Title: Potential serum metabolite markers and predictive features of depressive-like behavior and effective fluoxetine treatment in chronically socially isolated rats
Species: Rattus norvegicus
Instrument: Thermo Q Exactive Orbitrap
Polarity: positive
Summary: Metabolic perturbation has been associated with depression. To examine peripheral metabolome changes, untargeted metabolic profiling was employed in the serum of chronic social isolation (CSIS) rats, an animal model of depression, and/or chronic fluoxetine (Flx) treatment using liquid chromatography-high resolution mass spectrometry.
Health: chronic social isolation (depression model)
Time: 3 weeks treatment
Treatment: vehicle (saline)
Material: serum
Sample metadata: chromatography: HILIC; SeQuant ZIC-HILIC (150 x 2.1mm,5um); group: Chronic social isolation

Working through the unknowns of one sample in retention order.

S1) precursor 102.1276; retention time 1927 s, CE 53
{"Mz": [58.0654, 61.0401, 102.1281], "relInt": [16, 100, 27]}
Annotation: Composition C6H16N+; not identified further. This scan alone may not settle the call. Some main peaks are unassigned, so the spectrum may be mixed. The spectrum may be mixed.

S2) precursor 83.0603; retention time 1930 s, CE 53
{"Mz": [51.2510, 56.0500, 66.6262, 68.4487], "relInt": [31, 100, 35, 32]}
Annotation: Likely formula C4H6N2 ([M+H]+, ion C4H7N2+). This scan alone may not settle the call.
Assigned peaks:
- m/z 56.0500 C3H6N+ (HCN lost)
Candidates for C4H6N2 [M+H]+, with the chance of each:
- Fomepizole, Cc1cn[nH]c1 19%
- 1-Methylimidazole, Cn1ccnc1 5%
- none of these 76%

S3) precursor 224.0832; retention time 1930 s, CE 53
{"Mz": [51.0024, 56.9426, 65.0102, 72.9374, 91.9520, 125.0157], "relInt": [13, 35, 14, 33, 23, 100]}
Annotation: Composition C12H15ClNO+; not identified further. Some main peaks are unassigned, so the spectrum may be mixed.

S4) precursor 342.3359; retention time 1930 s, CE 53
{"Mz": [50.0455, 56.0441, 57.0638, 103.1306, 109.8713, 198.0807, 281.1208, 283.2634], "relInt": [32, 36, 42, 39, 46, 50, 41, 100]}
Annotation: Ion formula probably C21H44NO2+. Some main peaks are unassigned, so the spectrum may be mixed.

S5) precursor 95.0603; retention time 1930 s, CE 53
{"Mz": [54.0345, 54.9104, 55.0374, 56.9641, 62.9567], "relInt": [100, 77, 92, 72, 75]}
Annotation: Ion formula probably C5H7N2+. Some main peaks are unassigned, so the spectrum may be mixed.

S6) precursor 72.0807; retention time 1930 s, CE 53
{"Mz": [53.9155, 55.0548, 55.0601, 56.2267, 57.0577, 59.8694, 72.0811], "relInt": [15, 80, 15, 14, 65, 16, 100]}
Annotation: Likely formula C4H9N ([M+H]+, ion C4H10N+).
Assigned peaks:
- m/z 55.0548 C4H7+ (NH3 lost)
- m/z 72.0811 C4H10N+ precursor

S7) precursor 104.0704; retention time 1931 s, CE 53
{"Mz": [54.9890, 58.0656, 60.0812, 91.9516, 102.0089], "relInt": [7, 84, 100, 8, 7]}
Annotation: Likely formula C4H9NO2 ([M+H]+, ion C4H10NO2+). The spectrum may be mixed.
Assigned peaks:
- m/z 58.0656 C3H8N+ (CH2O2 lost)
- m/z 60.0812 C3H10N+ (CO2 lost)
Candidates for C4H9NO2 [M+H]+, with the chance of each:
- N-Ethylglycine, CCNCC(=O)O 33%
- Dimethylglycine, CN(C)CC(=O)O 9%
- 2-aminobutyric acid, CCC(N)C(=O)O 6%
- Methyl L-alaninate, COC(=O)C(C)N 4%
- none of these 48%

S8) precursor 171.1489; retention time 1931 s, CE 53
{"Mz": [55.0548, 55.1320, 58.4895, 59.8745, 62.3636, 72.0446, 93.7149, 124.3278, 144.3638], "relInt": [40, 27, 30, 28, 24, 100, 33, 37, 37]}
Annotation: Likely formula C9H18N2O ([M+H]+, ion C9H19N2O+). Some main peaks are unassigned, so the spectrum may be mixed.
